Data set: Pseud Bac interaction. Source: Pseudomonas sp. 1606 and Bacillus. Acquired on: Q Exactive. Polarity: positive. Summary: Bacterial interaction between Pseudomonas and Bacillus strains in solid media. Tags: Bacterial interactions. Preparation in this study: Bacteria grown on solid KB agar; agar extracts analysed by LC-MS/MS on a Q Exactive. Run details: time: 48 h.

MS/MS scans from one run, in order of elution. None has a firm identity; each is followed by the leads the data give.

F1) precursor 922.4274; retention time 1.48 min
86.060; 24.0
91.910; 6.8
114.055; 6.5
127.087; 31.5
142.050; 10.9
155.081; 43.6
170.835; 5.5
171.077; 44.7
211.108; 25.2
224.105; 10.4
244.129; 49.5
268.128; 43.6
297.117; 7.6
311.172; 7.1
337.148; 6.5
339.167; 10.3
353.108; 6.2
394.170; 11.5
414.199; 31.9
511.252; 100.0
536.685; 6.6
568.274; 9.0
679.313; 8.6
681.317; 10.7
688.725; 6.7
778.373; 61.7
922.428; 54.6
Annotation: C39H60N11O15+; most likely C39H59N11O15 as [M+H]+. No structure assigned.
Annotated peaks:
  922.428 = C39H60N11O15+ (precursor)
  268.128 = C12H18N3O4+
  244.129 = C10H18N3O4+
  211.108 = C10H15N2O3+
  171.077 = C7H11N2O3+
  155.081 = C7H11N2O2+
  142.050 = C6H8NO3+
  127.087 = C6H11N2O+
  114.055 = C5H8NO2+
  86.060 = C4H8NO+
Candidates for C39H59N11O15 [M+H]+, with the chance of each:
  CC(NC(=O)C1CCCN1C(=O)CNC(=O)C1CC(O)CN1C(=O)C1CCCN1C(=O)CNC(=O)C1CC(O)CN1C(=O)C1CCCN1C(=O)CNC(=O)C(N)CO)C(=O)NCC(=O)O (in silico): 0.10
  not listed: 0.90

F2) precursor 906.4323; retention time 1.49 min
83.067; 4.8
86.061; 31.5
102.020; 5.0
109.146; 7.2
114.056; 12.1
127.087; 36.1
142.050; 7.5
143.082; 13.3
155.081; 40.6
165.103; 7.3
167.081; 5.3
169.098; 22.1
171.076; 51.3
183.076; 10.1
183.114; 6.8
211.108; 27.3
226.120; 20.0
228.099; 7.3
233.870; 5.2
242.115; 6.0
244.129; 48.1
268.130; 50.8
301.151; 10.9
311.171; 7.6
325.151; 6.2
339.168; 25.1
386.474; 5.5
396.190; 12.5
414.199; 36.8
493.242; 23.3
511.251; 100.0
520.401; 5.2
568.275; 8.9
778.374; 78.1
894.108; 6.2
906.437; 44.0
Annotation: Tentative composition C39H60N11O14+.
Annotated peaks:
  906.437 = C39H60N11O14+ (precursor)
  396.190 = C18H22N9O2+
  339.168 = C16H19N8O+
  244.129 = C10H18N3O4+
  228.099 = C10H10N7+
  226.120 = C10H16N3O3+
  211.108 = C10H15N2O3+
  183.114 = C9H15N2O2+
  183.076 = C8H11N2O3+
  171.076 = C7H11N2O3+
  169.098 = C8H13N2O2+
  167.081 = C8H11N2O2+
  165.103 = C9H13N2O+
  155.081 = C7H11N2O2+
  143.082 = C6H11N2O2+
  142.050 = C6H8NO3+
  127.087 = C6H11N2O+
  114.056 = C5H8NO2+
  86.061 = C4H8NO+

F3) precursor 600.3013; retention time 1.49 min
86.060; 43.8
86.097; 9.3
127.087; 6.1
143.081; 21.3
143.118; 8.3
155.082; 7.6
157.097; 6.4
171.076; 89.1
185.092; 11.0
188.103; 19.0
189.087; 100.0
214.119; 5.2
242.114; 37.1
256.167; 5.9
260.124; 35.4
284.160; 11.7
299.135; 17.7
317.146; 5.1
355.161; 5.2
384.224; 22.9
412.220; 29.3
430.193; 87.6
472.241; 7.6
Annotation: C25H42N7O10+; most likely C25H41N7O10 as [M+H]+. No structure assigned.
Annotated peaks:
  472.241 = C20H34N5O8+ (C5H8N2O2 lost)
  430.193 = C17H28N5O8+ (C8H14N2O2 lost)
  412.220 = C18H30N5O6+ (C7H12N2O4 lost)
  317.146 = C12H21N4O6+
  260.124 = C10H18N3O5+
  256.167 = C12H22N3O3+
  242.114 = C10H16N3O4+
  214.119 = C9H16N3O3+
  189.087 = C7H13N2O4+
  188.103 = C7H14N3O3+
  185.092 = C8H13N2O3+
  171.076 = C7H11N2O3+
  157.097 = C7H13N2O2+
  155.082 = C7H11N2O2+
  143.118 = C7H15N2O+
  143.081 = C6H11N2O2+
  127.087 = C6H11N2O+
  86.097 = C5H12N+
  86.060 = C4H8NO+

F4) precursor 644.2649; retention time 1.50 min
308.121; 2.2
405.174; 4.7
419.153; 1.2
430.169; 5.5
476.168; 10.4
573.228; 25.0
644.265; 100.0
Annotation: C27H39N7NaO10+; most likely C27H39N7O10 as [M+Na]+. No structure assigned. Likely class: Polypeptides. Another ion of the same compound would help confirm this.
Annotated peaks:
  644.265 = C27H39N7NaO10+ (precursor)
  573.228 = C24H34N6NaO9+ (C3H5NO lost)

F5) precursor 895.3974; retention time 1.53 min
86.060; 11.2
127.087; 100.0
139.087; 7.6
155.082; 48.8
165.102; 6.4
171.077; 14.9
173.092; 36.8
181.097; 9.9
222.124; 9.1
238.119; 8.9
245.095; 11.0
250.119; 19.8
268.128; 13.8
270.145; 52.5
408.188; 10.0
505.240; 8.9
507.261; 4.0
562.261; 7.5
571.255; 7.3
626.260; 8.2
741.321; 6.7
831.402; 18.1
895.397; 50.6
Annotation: [M+H]+ of C38H58N10O13S; a weak lead is CSCCC(NC(=O)C1CCCN1C(=O)CNC(=O)C1CC(O)CN1C(=O)C1CCCN1C(=O)CNC(=O)C1CC(O)CN1C(=O)C1CCCN1C(=O)CN)C(=O)NCC(=O)O or something close to it.
Annotated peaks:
  895.397 = C38H59N10O13S+ (precursor)
  181.097 = C9H13N2O2+
  173.092 = C7H13N2O3+
  171.077 = C7H11N2O3+
  165.102 = C9H13N2O+
  155.082 = C7H11N2O2+
  139.087 = C7H11N2O+
  127.087 = C6H11N2O+
  86.060 = C4H8NO+

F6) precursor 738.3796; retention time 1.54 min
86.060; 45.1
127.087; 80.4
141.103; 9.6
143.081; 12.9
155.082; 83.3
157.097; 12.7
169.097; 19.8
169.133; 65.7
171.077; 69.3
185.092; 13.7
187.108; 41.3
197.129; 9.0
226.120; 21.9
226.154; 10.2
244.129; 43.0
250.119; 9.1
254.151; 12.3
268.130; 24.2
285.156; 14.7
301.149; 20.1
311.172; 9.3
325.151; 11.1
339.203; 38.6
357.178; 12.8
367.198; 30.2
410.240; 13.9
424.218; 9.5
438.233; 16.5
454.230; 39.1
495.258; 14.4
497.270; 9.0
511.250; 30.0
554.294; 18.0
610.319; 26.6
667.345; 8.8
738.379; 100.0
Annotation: C32H52N9O11+; most likely C32H51N9O11 as [M+H]+. No structure assigned.
Annotated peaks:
  738.379 = C32H52N9O11+ (precursor)
  610.319 = C27H44N7O9+ (C5H8N2O2 lost)
  554.294 = C24H40N7O8+ (C8H12N2O3 lost)
  438.233 = C19H36NO10+
  301.149 = C11H25O9+
  254.151 = C12H20N3O3+
  250.119 = C12H16N3O3+
  244.129 = C10H18N3O4+
  226.120 = C10H16N3O3+
  197.129 = C10H17N2O2+
  187.108 = C8H15N2O3+
  185.092 = C8H13N2O3+
  171.077 = C7H11N2O3+
  169.133 = C9H17N2O+
  169.097 = C8H13N2O2+
  157.097 = C7H13N2O2+
  155.082 = C7H11N2O2+
  143.081 = C6H11N2O2+
  141.103 = C7H13N2O+
  127.087 = C6H11N2O+
  86.060 = C4H8NO+

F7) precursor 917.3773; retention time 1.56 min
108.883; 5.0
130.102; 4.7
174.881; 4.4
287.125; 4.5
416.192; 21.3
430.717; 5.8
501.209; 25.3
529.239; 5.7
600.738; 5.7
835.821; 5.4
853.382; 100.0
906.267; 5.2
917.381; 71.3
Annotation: C38H58N10NaO13S+; most likely C38H58N10O13S as [M+Na]+. No structure assigned. Another ion of the same compound would help confirm this.
Annotated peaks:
  917.381 = C38H58N10NaO13S+ (precursor)
  853.382 = C37H54N10NaO12+ (CH4OS lost)

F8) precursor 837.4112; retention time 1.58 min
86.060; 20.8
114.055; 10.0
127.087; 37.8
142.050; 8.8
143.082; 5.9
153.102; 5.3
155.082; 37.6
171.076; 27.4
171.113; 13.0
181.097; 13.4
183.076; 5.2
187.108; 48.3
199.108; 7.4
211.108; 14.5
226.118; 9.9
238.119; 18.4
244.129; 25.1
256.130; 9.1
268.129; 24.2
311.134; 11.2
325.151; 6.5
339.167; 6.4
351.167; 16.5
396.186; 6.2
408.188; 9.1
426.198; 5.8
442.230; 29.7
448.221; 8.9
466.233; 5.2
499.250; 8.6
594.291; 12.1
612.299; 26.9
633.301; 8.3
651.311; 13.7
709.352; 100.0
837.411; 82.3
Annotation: C36H57N10O13+; most likely C36H56N10O13 as [M+H]+. No structure assigned.
Annotated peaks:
  837.411 = C36H57N10O13+ (precursor)
  612.299 = C26H42N7O10+
  268.129 = C12H18N3O4+
  256.130 = C11H18N3O4+
  244.129 = C10H18N3O4+
  238.119 = C11H16N3O3+
  226.118 = C10H16N3O3+
  211.108 = C10H15N2O3+
  199.108 = C9H15N2O3+
  187.108 = C8H15N2O3+
  183.076 = C8H11N2O3+
  181.097 = C9H13N2O2+
  171.113 = C8H15N2O2+
  171.076 = C7H11N2O3+
  155.082 = C7H11N2O2+
  153.102 = C8H13N2O+
  143.082 = C6H11N2O2+
  142.050 = C6H8NO3+
  127.087 = C6H11N2O+
  114.055 = C5H8NO2+
  86.060 = C4H8NO+

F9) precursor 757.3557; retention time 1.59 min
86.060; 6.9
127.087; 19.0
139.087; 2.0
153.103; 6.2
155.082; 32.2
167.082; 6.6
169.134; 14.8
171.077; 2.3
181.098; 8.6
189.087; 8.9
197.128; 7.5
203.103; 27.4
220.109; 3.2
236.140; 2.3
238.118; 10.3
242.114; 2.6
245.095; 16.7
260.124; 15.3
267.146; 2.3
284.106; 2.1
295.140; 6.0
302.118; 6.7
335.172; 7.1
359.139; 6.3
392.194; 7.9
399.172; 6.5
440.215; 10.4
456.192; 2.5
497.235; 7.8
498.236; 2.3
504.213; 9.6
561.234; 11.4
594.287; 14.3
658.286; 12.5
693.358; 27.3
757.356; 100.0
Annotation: Fragments with one fitting formula: 169.134 C9H17N2O+, 167.082 C8H11N2O2+, 155.082 C7H11N2O2+, 153.103 C8H13N2O+, 139.087 C7H11N2O+, 127.087 C6H11N2O+, 86.060 C4H8NO+.

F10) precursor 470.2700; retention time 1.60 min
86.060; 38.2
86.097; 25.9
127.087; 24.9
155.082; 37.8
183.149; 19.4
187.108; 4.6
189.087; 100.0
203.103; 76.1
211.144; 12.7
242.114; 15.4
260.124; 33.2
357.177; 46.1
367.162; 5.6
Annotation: Fragments with one fitting formula: 155.082 C7H11N2O2+, 127.087 C6H11N2O+, 86.097 C5H12N+, 86.060 C4H8NO+. Commonly read as 86.097 (leucine or isoleucine immonium), though other structures fit.

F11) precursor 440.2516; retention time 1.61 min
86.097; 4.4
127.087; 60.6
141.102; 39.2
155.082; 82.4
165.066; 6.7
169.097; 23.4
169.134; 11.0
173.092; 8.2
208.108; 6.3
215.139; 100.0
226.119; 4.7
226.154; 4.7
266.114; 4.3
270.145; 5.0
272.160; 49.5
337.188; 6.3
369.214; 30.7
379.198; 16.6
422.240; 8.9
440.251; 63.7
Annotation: Tentative composition C20H34N5O6+. Another ion of the same compound would help confirm this.
Annotated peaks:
  440.251 = C20H34N5O6+ (precursor)
  422.240 = C20H32N5O5+ (H2O lost)
  379.198 = C18H27N4O5+ (C2H7NO lost)
  369.214 = C17H29N4O5+ (C3H5NO lost)
  337.188 = C16H25N4O4+ (C4H9NO2 lost)
  272.160 = C12H22N3O4+ (C8H12N2O2 lost)
  270.145 = C12H20N3O4+ (C8H14N2O2 lost)
  266.114 = C12H16N3O4+ (C8H18N2O2 lost)
  226.154 = C11H20N3O2+
  226.119 = C10H16N3O3+
  215.139 = C10H19N2O3+
  208.108 = C10H14N3O2+
  173.092 = C7H13N2O3+
  169.134 = C9H17N2O+
  169.097 = C8H13N2O2+
  165.066 = C8H9N2O2+
  155.082 = C7H11N2O2+
  141.102 = C7H13N2O+
  127.087 = C6H11N2O+
  86.097 = C5H12N+

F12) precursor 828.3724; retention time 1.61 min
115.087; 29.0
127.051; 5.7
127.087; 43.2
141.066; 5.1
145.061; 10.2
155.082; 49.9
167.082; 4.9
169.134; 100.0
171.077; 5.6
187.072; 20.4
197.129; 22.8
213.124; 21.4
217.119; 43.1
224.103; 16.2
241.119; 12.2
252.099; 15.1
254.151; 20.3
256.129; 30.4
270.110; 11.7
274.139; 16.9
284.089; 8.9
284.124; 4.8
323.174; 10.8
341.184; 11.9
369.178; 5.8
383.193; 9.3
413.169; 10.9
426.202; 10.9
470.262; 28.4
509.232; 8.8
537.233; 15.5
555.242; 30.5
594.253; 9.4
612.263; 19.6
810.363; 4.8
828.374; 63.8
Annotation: Tentative composition C34H54N9O15+.
Annotated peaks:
  828.374 = C34H54N9O15+ (precursor)
  810.363 = C34H52N9O14+ (H2O lost)
  537.233 = C27H37O11+
  426.202 = C23H28N3O5+
  413.169 = C18H21N8O4+
  323.174 = C16H19N8+
  284.124 = C12H18N3O5+
  274.139 = C11H20N3O5+
  256.129 = C11H18N3O4+
  254.151 = C12H20N3O3+
  252.099 = C12H10N7+
  241.119 = C12H13N6+
  224.103 = C10H14N3O3+
  217.119 = C9H17N2O4+
  213.124 = C10H17N2O3+
  197.129 = C10H17N2O2+
  187.072 = C7H11N2O4+
  171.077 = C7H11N2O3+
  169.134 = C9H17N2O+
  167.082 = C8H11N2O2+
  155.082 = C7H11N2O2+
  145.061 = C5H9N2O3+
  141.066 = C6H9N2O2+
  127.087 = C6H11N2O+
  127.051 = C5H7N2O2+
  115.087 = C5H11N2O+

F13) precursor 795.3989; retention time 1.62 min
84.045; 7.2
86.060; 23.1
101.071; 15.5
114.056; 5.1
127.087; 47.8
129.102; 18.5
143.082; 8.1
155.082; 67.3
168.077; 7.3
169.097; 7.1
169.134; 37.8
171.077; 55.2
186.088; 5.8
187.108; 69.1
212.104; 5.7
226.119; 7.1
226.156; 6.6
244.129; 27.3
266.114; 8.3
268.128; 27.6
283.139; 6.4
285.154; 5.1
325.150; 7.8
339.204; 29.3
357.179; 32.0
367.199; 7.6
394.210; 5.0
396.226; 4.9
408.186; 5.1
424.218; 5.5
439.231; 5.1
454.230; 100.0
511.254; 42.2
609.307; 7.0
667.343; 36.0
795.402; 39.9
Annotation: Tentative composition C34H55N10O12+.
Annotated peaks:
  795.402 = C34H55N10O12+ (precursor)
  408.186 = C17H30NO10+
  396.226 = C19H26N9O+
  357.179 = C16H21N8O2+
  268.128 = C12H18N3O4+
  244.129 = C10H18N3O4+
  226.156 = C11H20N3O2+
  226.119 = C10H16N3O3+
  212.104 = C9H14N3O3+
  187.108 = C8H15N2O3+
  186.088 = C7H12N3O3+
  171.077 = C7H11N2O3+
  169.134 = C9H17N2O+
  169.097 = C8H13N2O2+
  168.077 = C7H10N3O2+
  155.082 = C7H11N2O2+
  143.082 = C6H11N2O2+
  129.102 = C6H13N2O+
  127.087 = C6H11N2O+
  114.056 = C5H8NO2+
  101.071 = C4H9N2O+
  86.060 = C4H8NO+
  84.045 = C4H6NO+

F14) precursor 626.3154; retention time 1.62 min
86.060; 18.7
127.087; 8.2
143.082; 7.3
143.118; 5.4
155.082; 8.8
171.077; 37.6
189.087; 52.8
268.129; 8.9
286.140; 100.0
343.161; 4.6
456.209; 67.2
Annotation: Tentative composition C27H44N7O10+.
Annotated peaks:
  456.209 = C19H30N5O8+ (C8H14N2O2 lost)
  286.140 = C12H20N3O5+
  268.129 = C12H18N3O4+
  189.087 = C7H13N2O4+
  171.077 = C7H11N2O3+
  155.082 = C7H11N2O2+
  143.118 = C7H15N2O+
  143.082 = C6H11N2O2+
  127.087 = C6H11N2O+
  86.060 = C4H8NO+

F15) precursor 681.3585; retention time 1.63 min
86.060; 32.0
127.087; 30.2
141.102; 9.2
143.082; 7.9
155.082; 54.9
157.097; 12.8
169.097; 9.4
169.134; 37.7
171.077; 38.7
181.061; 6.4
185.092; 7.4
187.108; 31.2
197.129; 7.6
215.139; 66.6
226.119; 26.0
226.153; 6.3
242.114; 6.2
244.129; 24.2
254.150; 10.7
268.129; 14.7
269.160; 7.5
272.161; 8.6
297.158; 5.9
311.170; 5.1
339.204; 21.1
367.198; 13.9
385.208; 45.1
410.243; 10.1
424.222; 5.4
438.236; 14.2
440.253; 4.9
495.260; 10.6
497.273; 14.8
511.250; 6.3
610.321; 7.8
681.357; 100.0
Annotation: Tentative composition C30H49N8O10+.
Annotated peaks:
  681.357 = C30H49N8O10+ (precursor)
  511.250 = C22H35N6O8+ (C8H14N2O2 lost)
  438.236 = C20H32N5O6+
  410.243 = C24H32N3O3+
  311.170 = C13H27O8+
  297.158 = C14H17N8+
  268.129 = C12H18N3O4+
  254.150 = C12H20N3O3+
  244.129 = C10H18N3O4+
  242.114 = C10H16N3O4+
  226.119 = C10H16N3O3+
  215.139 = C10H19N2O3+
  197.129 = C10H17N2O2+
  187.108 = C8H15N2O3+
  185.092 = C8H13N2O3+
  181.061 = C8H9N2O3+
  171.077 = C7H11N2O3+
  169.134 = C9H17N2O+
  169.097 = C8H13N2O2+
  157.097 = C7H13N2O2+
  155.082 = C7H11N2O2+
  143.082 = C6H11N2O2+
  141.102 = C7H13N2O+
  127.087 = C6H11N2O+
  86.060 = C4H8NO+
